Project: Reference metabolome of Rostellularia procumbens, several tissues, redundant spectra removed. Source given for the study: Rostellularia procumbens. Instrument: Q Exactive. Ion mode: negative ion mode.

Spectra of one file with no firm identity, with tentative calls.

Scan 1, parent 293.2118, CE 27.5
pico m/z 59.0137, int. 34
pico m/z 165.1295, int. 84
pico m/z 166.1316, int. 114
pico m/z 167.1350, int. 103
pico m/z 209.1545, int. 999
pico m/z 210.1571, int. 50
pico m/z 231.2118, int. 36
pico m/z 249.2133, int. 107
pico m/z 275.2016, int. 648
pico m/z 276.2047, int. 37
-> Losses from the precursor: H2O to 275.2016. Ranked ion formulas (unconfirmed): C18H29O3- (51% of fragment height). If C18H29O3-: peaks explained: 275.2016 C18H27O2-, 209.1545 C13H21O2-, 165.1295 C11H17O-.

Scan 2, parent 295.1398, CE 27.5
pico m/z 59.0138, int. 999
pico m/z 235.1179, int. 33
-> Ion C12H23O8-, likely [M+CH3COO]- of C10H20O6; structure open.
Annotated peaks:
59.0138 C2H3O2-

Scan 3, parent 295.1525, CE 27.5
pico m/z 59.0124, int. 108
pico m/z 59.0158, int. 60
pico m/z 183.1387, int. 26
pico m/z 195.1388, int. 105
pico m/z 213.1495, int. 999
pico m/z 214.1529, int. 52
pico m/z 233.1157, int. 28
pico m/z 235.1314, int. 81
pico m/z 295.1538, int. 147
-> Ranked ion formulas (unconfirmed): C14H22F3O3- (56% of fragment height).

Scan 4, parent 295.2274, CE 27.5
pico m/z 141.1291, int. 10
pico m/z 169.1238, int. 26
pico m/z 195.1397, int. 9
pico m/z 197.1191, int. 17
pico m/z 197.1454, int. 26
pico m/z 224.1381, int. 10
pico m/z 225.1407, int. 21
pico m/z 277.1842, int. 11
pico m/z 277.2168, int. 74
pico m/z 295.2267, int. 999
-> Losses from the precursor: H2O to 277.2168. Fragments with one fitting formula: 169.1238 C10H17O2-, 141.1291 C9H17O-.

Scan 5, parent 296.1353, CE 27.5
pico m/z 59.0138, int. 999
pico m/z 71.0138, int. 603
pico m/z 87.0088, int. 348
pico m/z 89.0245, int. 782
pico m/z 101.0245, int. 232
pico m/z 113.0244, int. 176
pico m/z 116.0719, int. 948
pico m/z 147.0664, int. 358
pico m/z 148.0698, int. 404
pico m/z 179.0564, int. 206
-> Best ion formula, uncertain: C11H22NO8-.
Annotated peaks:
59.0138 C2H3O2-
71.0138 C3H3O2-
87.0088 C3H3O3-
89.0245 C3H5O3-
101.0245 C4H5O3-
113.0244 C5H5O3-
116.0719 C5H10NO2-
147.0664 C6H11O4-
179.0564 C6H11O6-

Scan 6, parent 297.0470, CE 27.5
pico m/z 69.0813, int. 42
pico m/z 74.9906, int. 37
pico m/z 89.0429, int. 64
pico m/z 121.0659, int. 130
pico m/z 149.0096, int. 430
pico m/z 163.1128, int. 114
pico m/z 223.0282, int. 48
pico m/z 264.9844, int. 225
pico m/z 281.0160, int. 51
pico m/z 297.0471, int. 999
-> Unassigned.

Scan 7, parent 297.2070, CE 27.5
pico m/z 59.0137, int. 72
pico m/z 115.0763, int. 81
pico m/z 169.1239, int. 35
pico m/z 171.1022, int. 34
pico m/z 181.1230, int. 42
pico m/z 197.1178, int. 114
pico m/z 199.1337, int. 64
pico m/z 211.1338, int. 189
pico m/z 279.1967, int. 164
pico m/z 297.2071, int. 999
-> A weak lead: FA 17:2;O2, C17H30O4, [M-H]-.
Annotated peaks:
59.0137 C2H3O2-
115.0763 C6H11O2-
169.1239 C10H17O2-
171.1022 C9H15O3-
181.1230 C11H17O2-
197.1178 C11H17O3-
199.1337 C11H19O3- (loss of C6H10O)
211.1338 C12H19O3- (loss of C5H10O)
279.1967 C17H27O3- (loss of H2O)
297.2071 C17H29O4- precursor

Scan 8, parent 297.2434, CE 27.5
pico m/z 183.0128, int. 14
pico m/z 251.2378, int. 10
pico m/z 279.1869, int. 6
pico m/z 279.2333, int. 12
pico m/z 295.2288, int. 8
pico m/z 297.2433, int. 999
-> The ion is C18H33O3-.

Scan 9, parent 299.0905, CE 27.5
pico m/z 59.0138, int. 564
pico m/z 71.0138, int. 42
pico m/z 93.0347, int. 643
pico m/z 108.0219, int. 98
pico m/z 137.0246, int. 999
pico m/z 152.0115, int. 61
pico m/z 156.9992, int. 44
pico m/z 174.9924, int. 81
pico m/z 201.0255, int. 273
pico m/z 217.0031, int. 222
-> Fragments with one fitting formula: 93.0347 C6H5O-, 59.0138 C2H3O2-. Ranked ion formulas (unconfirmed): C10H20O8P- (64% of fragment height).

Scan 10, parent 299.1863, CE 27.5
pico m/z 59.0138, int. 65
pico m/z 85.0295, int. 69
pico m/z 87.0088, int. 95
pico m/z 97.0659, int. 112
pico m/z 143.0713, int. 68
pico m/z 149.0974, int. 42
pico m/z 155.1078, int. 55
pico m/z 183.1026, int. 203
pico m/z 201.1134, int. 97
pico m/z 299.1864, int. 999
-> A weak lead: FA 16:2;O3, C16H28O5, [M-H]-.
Annotated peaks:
59.0138 C2H3O2-
85.0295 C4H5O2-
87.0088 C3H3O3-
97.0659 C6H9O-
143.0713 C7H11O3-
149.0974 C10H13O-
155.1078 C9H15O2-
183.1026 C10H15O3-
201.1134 C10H17O4- (loss of C6H10O)
299.1864 C16H27O5- precursor

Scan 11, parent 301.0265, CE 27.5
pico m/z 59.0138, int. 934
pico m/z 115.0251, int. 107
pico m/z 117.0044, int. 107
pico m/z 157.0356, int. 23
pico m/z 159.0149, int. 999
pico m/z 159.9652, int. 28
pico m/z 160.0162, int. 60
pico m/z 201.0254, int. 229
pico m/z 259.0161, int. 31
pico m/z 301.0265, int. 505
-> Fragments with one fitting formula: 59.0138 C2H3O2-. Ranked ion formulas (unconfirmed): C7H14N2O7PS- (66% of fragment height).

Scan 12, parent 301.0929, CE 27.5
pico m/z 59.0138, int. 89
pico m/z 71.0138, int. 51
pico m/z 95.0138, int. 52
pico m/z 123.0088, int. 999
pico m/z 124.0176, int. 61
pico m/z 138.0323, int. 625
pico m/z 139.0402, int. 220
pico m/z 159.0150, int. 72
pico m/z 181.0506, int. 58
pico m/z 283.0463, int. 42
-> [M-H]- of C13H18O8; a weak lead is Tachioside, COc1cc(OC2OC(CO)C(O)C(O)C2O)ccc1O or something close to it. Class: Organooxygen compounds.
Ranked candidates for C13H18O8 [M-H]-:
Tachioside, COc1cc(OC2OC(CO)C(O)C(O)C2O)ccc1O, p=0.18
Methoxybenzenediol + O-Hex, COc1cc(O)ccc1OC1OC(CO)C(O)C(O)C1O, p=0.05
not listed, p=0.77
Annotated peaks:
59.0138 C2H3O2-
71.0138 C3H3O2-
95.0138 C5H3O2-
138.0323 C7H6O3-•
139.0402 C7H7O3-
159.0150 C2H7O8-
181.0506 C9H9O4-

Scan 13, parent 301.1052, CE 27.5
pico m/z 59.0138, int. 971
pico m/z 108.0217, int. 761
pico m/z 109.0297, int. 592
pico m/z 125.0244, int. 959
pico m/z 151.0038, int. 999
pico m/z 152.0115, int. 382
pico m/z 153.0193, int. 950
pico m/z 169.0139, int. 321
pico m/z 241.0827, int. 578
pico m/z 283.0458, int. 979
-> Fragments with one fitting formula: 125.0244 C6H5O3-, 109.0297 C6H5O2-, 59.0138 C2H3O2-.

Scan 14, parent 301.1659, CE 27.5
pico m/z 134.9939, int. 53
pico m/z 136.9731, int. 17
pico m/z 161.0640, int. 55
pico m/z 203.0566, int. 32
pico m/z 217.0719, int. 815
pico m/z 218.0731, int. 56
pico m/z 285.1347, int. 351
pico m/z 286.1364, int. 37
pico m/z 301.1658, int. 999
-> Ranked ion formulas (unconfirmed): C15H25O6- (64% of fragment height). The first would be C15H26O6 as [M-H]-. If C15H25O6-: main product ions: 285.1347 C14H21O6-, 217.0719 C9H13O6-, 134.9939 C3H3O6-.

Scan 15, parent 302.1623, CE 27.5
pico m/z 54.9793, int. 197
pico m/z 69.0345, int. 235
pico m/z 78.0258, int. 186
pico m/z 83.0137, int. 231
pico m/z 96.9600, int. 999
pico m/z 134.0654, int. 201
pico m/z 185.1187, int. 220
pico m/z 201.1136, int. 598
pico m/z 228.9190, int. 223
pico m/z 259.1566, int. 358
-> Losses from the precursor: HNCO to 259.1566. Fragments with one fitting formula: 83.0137 C4H3O2-, 69.0345 C4H5O-.

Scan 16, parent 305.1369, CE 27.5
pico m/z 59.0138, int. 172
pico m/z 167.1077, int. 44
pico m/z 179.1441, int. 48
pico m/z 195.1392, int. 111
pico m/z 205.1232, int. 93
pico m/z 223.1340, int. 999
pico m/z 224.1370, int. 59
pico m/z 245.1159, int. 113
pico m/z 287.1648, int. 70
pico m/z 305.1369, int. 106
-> Losses from the precursor: C2H4O2 to 245.1159. Fragments with one fitting formula: 59.0138 C2H3O2-.

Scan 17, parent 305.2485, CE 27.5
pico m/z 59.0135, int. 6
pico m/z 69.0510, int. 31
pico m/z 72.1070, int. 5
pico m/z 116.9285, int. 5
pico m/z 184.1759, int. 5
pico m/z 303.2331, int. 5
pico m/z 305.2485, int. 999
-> Best ion formula, uncertain: C20H33O2-.

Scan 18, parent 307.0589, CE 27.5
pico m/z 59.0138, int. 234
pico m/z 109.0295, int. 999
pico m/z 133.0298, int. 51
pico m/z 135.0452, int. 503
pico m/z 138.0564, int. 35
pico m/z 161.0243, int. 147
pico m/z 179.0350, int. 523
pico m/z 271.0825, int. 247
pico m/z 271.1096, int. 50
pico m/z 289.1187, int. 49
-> Best ion formula, uncertain: C12H16ClO7-.
Ranked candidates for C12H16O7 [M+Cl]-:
Arbutin, OCC1OC(Oc2ccc(O)cc2)C(O)C(O)C1O, p=0.26
not listed, p=0.74
Annotated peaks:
59.0138 C2H3O2-
109.0295 C6H5O2-
133.0298 C8H5O2-
135.0452 C8H7O2-
161.0243 C9H5O3-
179.0350 C9H7O4-
271.0825 C12H15O7- (loss of HCl)

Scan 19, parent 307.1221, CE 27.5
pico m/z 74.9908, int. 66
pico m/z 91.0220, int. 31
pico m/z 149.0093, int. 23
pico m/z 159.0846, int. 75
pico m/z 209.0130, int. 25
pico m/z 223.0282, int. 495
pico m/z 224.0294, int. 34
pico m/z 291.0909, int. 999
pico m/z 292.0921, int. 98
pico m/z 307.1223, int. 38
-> Ranked ion formulas (unconfirmed): C13H23O6S- (77% of fragment height); C16H20ClN2O2- (51% of fragment height). The first would be C13H24O6S as [M-H]-. If C13H23O6S-: peaks explained: 291.0909 C12H19O6S-, 223.0282 C7H11O6S-, 159.0846 C8H15OS-, 74.9908 C2H3OS-.

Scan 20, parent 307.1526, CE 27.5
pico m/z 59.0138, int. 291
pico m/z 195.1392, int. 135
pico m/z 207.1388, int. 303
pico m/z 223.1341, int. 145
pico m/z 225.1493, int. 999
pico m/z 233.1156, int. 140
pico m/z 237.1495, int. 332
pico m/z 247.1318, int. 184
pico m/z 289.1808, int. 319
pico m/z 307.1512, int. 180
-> Losses from the precursor: C2H4O2 to 247.1318. Fragments with one fitting formula: 59.0138 C2H3O2-.

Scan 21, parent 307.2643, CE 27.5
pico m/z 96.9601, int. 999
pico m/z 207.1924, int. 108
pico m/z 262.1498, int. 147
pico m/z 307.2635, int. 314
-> Best ion formula, uncertain: C20H35O2-.

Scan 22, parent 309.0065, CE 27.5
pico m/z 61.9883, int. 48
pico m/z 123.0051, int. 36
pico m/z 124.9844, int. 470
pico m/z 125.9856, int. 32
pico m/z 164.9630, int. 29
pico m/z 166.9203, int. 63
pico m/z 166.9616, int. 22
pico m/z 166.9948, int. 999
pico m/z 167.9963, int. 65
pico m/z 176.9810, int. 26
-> Likely inorganic or metal-containing ion.

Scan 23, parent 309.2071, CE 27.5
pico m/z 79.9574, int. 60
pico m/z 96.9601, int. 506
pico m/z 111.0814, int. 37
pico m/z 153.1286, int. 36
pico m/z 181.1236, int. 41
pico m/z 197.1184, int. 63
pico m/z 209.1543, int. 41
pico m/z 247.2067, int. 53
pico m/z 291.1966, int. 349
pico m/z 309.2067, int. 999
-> Best ion formula, uncertain: C18H29O4-.

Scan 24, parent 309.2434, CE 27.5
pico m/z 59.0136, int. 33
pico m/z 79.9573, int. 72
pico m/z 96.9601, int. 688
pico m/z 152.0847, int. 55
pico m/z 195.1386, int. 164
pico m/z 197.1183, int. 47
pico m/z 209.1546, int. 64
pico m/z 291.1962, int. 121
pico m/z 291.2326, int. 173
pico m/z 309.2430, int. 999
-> Ion C19H33O3-, likely [M-H]- of C19H34O3; structure open.

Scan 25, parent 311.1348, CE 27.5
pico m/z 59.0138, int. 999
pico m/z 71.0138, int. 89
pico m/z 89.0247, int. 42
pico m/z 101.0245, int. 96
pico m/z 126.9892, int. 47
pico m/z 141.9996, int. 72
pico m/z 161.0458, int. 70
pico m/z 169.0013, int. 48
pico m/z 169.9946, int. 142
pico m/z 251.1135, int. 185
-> Ion C12H23O9-, likely [M+CH3COO]- of C10H20O7; structure open.
Annotated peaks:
59.0138 C2H3O2-
71.0138 C3H3O2-
89.0247 C3H5O3-
101.0245 C4H5O3-
126.9892 CH3O7-
161.0458 C6H9O5-
251.1135 C10H19O7- (loss of C2H4O2)

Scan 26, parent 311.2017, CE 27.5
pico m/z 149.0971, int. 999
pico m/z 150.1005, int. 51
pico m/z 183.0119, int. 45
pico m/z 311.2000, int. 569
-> Fragments with one fitting formula: 149.0971 C10H13O-. Ranked ion formulas (unconfirmed): C21H27O2- (68% of fragment height). The first would be C21H28O2 as [M-H]-.

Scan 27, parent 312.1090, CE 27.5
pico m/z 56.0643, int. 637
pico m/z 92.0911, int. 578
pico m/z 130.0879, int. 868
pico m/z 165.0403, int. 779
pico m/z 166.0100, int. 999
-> Best ion formula, uncertain: C14H18NO7-.

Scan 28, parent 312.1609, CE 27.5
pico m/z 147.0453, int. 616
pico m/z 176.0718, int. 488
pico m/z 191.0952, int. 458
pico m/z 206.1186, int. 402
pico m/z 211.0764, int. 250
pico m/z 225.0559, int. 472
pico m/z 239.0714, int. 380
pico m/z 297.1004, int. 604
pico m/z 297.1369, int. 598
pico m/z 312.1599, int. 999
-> Ion C19H22NO3-, likely [M-H]- of C19H23NO3; structure open.
Ranked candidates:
Oblongine, COc1ccc2c(c1O)C(Cc1ccc(O)cc1)[N+](C)(C)CC2 as [M-H]-, p=0.13
Armepavine, COc1cc2c(cc1OC)C(Cc1ccc(O)cc1)N(C)CC2 as [M-H]-, p=0.05
not listed, p=0.82
Annotated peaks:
147.0453 C9H7O2-
176.0718 C10H10NO2-
191.0952 C11H13NO2-•
206.1186 C12H16NO2-
211.0764 C14H11O2-
225.0559 C14H9O3- (loss of C5H13N)
239.0714 C15H11O3- (loss of C4H11N)
297.1369 C18H19NO3-•
312.1599 C19H22NO3- precursor

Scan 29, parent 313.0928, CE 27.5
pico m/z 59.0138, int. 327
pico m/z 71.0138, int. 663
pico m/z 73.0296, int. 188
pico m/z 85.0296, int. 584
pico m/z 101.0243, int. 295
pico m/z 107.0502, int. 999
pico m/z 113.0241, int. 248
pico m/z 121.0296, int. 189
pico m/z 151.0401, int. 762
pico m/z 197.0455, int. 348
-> [M-H]- of C14H18O8; a weak lead is O=C(O)Cc1ccc(OC2OC(CO)C(O)C(O)C2O)cc1 or something close to it. Class: Organooxygen compounds.
Ranked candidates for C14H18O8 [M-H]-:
O=C(O)Cc1ccc(OC2OC(CO)C(O)C(O)C2O)cc1, p=0.26
not listed, p=0.74
Annotated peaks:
59.0138 C2H3O2-
71.0138 C3H3O2-
73.0296 C3H5O2-
85.0296 C4H5O2-
101.0243 C4H5O3-
107.0502 C7H7O-
113.0241 C5H5O3-
121.0296 C7H5O2-
151.0401 C8H7O3-
197.0455 C9H9O5-

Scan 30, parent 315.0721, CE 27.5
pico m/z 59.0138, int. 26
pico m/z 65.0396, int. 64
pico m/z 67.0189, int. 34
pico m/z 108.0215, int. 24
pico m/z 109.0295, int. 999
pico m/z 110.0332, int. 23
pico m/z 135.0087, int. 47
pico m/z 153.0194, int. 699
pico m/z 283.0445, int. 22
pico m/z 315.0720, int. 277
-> [M-H]- of C13H16O9; a weak lead is 2,3-dihydroxybenzoic acid 3-O-glucoside, O=C(O)c1cccc(OC2OC(CO)C(O)C(O)C2O)c1O or something close to it. Class: Organooxygen compounds.
Ranked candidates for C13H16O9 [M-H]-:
2,3-dihydroxybenzoic acid 3-O-glucoside, O=C(O)c1cccc(OC2OC(CO)C(O)C(O)C2O)c1O, p=0.18
Protocatechuic acid 3-glucoside, O=C(O)c1ccc(O)c(OC2OC(CO)C(O)C(O)C2O)c1, p=0.09
Protocatechuic acid 4-O-beta-glucoside, O=C(O)c1ccc(OC2OC(CO)C(O)C(O)C2O)c(O)c1, p=0.06
not listed, p=0.67
Annotated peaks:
65.0396 C5H5-
109.0295 C6H5O2-
153.0194 C7H5O4-
315.0720 C13H15O9- precursor

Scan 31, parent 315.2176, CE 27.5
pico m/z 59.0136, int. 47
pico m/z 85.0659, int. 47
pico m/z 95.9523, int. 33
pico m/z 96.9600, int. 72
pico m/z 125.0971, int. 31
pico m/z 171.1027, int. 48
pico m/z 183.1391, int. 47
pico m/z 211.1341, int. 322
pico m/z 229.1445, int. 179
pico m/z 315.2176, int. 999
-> A weak lead: FA 17:1;O3, C17H32O5, [M-H]-.
Annotated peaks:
59.0136 C2H3O2-
85.0659 C5H9O-
125.0971 C8H13O-
171.1027 C9H15O3-
183.1391 C11H19O2-
211.1341 C12H19O3-
229.1445 C12H21O4- (loss of C5H10O)
315.2176 C17H31O5- precursor

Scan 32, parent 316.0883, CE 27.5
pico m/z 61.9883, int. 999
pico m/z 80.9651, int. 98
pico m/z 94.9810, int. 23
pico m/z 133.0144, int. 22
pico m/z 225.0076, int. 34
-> Ranked ion formulas (unconfirmed): C9H18NO11- (56% of fragment height).

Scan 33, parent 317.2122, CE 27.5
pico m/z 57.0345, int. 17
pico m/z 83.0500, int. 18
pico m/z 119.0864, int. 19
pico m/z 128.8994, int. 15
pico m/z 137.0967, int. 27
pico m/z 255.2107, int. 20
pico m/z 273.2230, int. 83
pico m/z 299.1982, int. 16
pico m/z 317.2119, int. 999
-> Ion C20H29O3-, likely [M-H]- of C20H30O3; structure open.
Annotated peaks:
57.0345 C3H5O-
83.0500 C5H7O-
119.0864 C9H11-
137.0967 C9H13O-
273.2230 C19H29O- (loss of CO2)
317.2119 C20H29O3- precursor

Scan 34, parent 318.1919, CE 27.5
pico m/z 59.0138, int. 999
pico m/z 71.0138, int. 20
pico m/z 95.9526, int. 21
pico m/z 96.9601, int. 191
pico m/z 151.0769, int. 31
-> Best ion formula, uncertain: C15H28NO6-.
Annotated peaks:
59.0138 C2H3O2-
